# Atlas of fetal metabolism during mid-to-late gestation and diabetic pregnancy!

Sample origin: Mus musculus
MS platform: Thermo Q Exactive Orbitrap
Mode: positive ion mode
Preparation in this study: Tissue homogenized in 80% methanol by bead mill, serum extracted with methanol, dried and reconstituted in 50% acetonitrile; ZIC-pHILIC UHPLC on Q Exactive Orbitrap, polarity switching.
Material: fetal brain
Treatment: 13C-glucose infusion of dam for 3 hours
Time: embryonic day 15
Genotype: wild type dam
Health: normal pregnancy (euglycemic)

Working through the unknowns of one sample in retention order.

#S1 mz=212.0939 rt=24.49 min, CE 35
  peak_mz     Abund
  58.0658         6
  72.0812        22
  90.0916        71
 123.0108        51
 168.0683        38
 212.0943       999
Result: Peaks explained: 168.0683 C5H14NO3S+, 123.0108 C3H7O3S+, 90.0916 C4H12NO+, 72.0812 C4H10N+, 58.0658 C3H8N+. The ion is C7H18NO4S+. Likely class: Organic sulfonic acids and derivatives.
Chance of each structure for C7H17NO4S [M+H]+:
- C[N+](C)(CCO)CCCS(=O)(=O)[O-]: 0.30
- none of these: 0.70

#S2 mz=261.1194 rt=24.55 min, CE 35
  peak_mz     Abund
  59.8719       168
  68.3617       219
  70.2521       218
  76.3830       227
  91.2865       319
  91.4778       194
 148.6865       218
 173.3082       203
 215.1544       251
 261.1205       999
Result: The ion is C12H18N2NaO3+. This ion alone may not settle the call. Some main peaks are unassigned, so the spectrum may be mixed.

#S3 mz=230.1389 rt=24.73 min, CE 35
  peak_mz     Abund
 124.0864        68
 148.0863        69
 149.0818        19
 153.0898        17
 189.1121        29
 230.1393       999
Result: The ion is C12H16N5+. Likely class: Diazines. A better scan would help confirm this.

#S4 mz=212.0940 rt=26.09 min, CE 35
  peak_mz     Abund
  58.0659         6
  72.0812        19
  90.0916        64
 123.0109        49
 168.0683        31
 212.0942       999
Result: Peaks explained: 168.0683 C5H14NO3S+, 123.0109 C3H7O3S+, 90.0916 C4H12NO+, 72.0812 C4H10N+, 58.0659 C3H8N+. The ion is C7H18NO4S+. Likely class: Organic sulfonic acids and derivatives.
Chance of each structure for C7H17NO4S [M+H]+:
- C[N+](C)(CCO)CCCS(=O)(=O)[O-]: 0.30
- none of these: 0.70

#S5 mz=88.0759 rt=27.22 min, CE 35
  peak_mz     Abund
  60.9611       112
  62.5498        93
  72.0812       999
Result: The ion is C4H10NO+. A better scan would help confirm this.
